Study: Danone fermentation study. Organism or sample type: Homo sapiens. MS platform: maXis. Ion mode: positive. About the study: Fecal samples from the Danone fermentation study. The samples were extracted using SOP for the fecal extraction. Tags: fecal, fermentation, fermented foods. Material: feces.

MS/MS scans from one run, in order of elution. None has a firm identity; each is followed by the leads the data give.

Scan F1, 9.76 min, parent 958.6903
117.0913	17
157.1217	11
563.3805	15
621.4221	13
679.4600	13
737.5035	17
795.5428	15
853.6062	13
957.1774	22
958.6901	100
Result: Fragments with one fitting formula: 117.0913 C6H13O2+.

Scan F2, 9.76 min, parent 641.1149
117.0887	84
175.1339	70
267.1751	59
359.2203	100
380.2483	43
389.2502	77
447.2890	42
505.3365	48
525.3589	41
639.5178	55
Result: Tentative composition C30H25O16+. A better scan would help confirm this. Much of the strong signal is not assigned to this ion.

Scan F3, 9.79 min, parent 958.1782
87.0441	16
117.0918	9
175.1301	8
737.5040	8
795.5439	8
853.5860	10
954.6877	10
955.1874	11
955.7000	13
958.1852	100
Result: Fragments with one fitting formula: 87.0441 C4H7O2+.

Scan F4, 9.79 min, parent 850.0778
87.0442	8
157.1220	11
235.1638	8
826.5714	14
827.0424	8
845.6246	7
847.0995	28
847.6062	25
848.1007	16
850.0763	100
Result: Fragments with one fitting formula: 87.0442 C4H7O2+.

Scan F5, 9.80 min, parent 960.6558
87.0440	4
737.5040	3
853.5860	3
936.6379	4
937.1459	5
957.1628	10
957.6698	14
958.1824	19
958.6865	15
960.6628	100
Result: Fragments with one fitting formula: 87.0440 C4H7O2+.

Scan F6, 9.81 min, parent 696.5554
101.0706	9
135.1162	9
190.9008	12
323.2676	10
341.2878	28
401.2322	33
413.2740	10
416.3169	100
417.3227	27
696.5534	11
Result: Ion C44H74NO5+, likely [M+H]+ of C44H73NO5; structure open.
Assigned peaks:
- 135.1162 = C10H15+
- 401.2322 = C24H33O5+
- 416.3169 = C26H42NO3+
- 696.5534 = C44H74NO5+ (precursor)
Candidates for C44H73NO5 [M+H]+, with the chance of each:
- CCCCCC=CCC=CCCCCCCCC(=O)OC1CCC2(C)C(CCC3C2CCC2(C)C(C(C)CCC(=O)NCC(=O)O)CCC32)C1 0.20
- CCCCCC=CCC=CCCCCCCCC(=O)OC(COC(=O)CCCCCCCC=CCCCCCCCCO)Nc1ccccc1 (in silico) 0.04
- none of these 0.76

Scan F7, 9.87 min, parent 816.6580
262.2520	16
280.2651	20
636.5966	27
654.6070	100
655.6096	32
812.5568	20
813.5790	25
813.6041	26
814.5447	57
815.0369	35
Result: Tentative composition C46H90NO10+. A better scan would help confirm this.

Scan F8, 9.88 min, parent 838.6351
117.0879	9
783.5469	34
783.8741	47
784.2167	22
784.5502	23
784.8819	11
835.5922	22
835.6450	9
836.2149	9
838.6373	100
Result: Ion formula C46H89NNaO10+; adduct and structure open. Another ion of the same compound would help confirm this. Much of the strong signal is not assigned to this ion.

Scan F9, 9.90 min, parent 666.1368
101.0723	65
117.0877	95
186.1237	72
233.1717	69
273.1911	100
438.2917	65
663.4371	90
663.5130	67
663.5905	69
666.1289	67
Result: Reads as inorganic or metal-containing ion. A better scan would help confirm this.

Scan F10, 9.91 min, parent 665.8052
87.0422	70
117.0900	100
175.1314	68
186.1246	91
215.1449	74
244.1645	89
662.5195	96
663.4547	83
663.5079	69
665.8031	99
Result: Reads as inorganic or metal-containing ion. A better scan would help confirm this.

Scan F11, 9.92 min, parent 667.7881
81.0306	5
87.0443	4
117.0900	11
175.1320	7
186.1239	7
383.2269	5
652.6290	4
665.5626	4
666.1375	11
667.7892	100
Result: Reads as inorganic or metal-containing ion. A better scan would help confirm this.

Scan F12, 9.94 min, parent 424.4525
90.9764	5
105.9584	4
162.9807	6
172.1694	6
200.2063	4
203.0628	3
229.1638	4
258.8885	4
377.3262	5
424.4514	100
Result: Tentative composition C28H58NO+. A better scan would help confirm this.

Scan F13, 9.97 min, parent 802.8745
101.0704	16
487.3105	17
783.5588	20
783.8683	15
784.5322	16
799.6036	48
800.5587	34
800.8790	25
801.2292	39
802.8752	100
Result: Fragments with one fitting formula: 101.0704 C4H9N2O+.

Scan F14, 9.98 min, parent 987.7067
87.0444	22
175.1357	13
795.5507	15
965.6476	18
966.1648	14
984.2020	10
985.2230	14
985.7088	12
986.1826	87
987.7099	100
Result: Fragments with one fitting formula: 87.0444 C4H7O2+.

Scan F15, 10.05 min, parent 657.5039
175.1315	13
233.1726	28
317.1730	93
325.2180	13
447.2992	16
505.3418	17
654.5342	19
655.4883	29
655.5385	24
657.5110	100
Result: Unassigned.

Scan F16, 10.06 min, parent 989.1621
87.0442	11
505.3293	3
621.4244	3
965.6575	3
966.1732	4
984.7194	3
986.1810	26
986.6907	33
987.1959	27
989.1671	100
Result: Fragments with one fitting formula: 87.0442 C4H7O2+.

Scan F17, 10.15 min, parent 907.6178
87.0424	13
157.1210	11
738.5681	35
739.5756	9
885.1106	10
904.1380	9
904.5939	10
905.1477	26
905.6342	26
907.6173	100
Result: Tentative composition C50H88N2O10P+.

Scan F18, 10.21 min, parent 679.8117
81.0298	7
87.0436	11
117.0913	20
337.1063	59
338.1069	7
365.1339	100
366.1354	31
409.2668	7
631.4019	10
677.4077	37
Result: Fragments with one fitting formula: 117.0913 C6H13O2+, 87.0436 C4H7O2+.

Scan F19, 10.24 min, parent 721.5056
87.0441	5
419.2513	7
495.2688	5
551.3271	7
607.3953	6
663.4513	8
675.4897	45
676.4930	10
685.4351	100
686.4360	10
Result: Tentative composition C44H70N2O4P+. Another ion of the same compound would help confirm this. Much of the strong signal is not assigned to this ion.

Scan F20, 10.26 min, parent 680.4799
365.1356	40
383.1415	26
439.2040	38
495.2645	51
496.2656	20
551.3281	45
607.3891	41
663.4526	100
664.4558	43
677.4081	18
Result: Likely Tris(2,4-di-tert-butylphenyl)phosphate, CC(C)(C)c1ccc(OP(=O)(Oc2ccc(C(C)(C)C)cc2C(C)(C)C)Oc2ccc(C(C)(C)C)cc2C(C)(C)C)c(C(C)(C)C)c1 (C42H63O4P, [M+NH4]+). Class: Organic phosphoric acids and derivatives.
Assigned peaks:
- 383.1415 = C22H24O4P+
- 439.2040 = C26H32O4P+
- 495.2645 = C30H40O4P+ (loss of C12H27N)
- 551.3281 = C34H48O4P+ (loss of C8H19N)
- 607.3891 = C38H56O4P+ (loss of C4H11N)
- 663.4526 = C42H64O4P+ (loss of NH3)
Candidates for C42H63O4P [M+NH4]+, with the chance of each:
- Tris(2,4-di-tert-butylphenyl)phosphate, CC(C)(C)c1ccc(OP(=O)(Oc2ccc(C(C)(C)C)cc2C(C)(C)C)Oc2ccc(C(C)(C)C)cc2C(C)(C)C)c(C(C)(C)C)c1 0.75
- none of these 0.25

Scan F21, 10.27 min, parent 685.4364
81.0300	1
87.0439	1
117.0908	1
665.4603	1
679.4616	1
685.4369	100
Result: Tentative composition C42H63NaO4P+. Another ion of the same compound would help confirm this.

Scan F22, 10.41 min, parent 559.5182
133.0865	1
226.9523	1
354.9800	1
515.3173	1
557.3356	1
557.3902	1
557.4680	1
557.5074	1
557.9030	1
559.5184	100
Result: Tentative composition C34H68N2NaO2+. Another ion of the same compound would help confirm this.

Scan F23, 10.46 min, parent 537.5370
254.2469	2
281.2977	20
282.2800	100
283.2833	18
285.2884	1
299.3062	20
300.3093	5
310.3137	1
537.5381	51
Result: Tentatively N-[2-(hexadecanoylamino)ethyl]hexadecanamide, CCCCCCCCCCCCCCCC(=O)NCCNC(=O)CCCCCCCCCCCCCCC or a related isomer (C34H68N2O2, [M+H]+).
Assigned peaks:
- 282.2800 = C18H36NO+
- 299.3062 = C18H39N2O+
- 537.5381 = C34H69N2O2+ (precursor)
Candidates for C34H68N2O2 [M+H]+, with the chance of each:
- N-[2-(hexadecanoylamino)ethyl]hexadecanamide, CCCCCCCCCCCCCCCC(=O)NCCNC(=O)CCCCCCCCCCCCCCC 0.68
- none of these 0.32

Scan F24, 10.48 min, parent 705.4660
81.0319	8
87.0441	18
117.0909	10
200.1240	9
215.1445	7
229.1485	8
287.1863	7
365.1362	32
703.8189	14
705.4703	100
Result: Fragments with one fitting formula: 117.0909 C6H13O2+, 87.0441 C4H7O2+.

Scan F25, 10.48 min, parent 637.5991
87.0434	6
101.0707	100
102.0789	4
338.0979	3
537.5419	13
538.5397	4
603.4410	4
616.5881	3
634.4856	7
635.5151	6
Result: Reads as inorganic or metal-containing ion. A better scan would help confirm this.

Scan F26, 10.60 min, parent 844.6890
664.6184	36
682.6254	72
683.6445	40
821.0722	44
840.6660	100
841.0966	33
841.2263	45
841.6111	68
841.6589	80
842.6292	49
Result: Tentative composition C48H94NO10+.

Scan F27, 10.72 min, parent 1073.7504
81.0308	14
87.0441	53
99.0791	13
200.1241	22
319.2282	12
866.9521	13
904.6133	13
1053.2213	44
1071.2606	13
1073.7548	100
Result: Fragments with one fitting formula: 87.0441 C4H7O2+.

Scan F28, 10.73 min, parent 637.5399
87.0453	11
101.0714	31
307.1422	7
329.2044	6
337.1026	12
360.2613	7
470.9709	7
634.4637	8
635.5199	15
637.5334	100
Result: Reads as inorganic or metal-containing ion. A better scan would help confirm this.

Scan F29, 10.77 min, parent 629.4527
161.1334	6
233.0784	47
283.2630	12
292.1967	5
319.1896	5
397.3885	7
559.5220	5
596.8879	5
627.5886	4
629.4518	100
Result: Tentative composition C37H61N2O6+. A better scan would help confirm this.

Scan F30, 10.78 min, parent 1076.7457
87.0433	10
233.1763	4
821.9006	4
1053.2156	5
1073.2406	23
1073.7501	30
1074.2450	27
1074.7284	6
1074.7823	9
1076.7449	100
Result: Fragments with one fitting formula: 87.0433 C4H7O2+.

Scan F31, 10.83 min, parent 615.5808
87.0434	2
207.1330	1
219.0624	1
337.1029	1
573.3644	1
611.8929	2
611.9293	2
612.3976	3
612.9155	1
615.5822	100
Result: Tentative composition C38H76N2NaO2+. Another ion of the same compound would help confirm this.

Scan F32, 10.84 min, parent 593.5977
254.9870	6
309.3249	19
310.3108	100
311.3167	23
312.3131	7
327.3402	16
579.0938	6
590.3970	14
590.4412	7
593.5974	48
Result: Tentatively CCCCCCCCCCCCCCCCCC(=O)NCCNC(=O)CCCCCCCCCCCCCCCCC or a related isomer (C38H76N2O2, [M+H]+). A better scan would help confirm this.
Assigned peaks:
- 309.3249 = C20H41N2+
- 310.3108 = C20H40NO+
- 593.5974 = C38H77N2O2+ (precursor)
Candidates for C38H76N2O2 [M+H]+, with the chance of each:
- CCCCCCCCCCCCCCCCCC(=O)NCCNC(=O)CCCCCCCCCCCCCCCCC 0.64
- CC(C)CCCCCCCCCCCCCCC(=O)NCCNC(=O)CCCCCCCCCCCCCCC(C)C 0.03
- none of these 0.33

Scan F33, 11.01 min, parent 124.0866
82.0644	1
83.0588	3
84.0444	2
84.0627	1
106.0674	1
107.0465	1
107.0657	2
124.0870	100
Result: Ion formula C6H10N3+; adduct and structure open. A better scan would help confirm this.

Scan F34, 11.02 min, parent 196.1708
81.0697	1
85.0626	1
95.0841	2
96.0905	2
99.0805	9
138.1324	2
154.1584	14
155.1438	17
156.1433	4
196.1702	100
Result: Tentative composition C12H22NO+.
Assigned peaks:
- 81.0697 = C6H9+ (loss of C6H13NO)
- 99.0805 = C6H11O+ (loss of C6H11N)
- 154.1584 = C10H20N+ (loss of C2H2O)
- 155.1438 = C10H19O+ (loss of C2H3N)
- 196.1702 = C12H22NO+ (precursor)
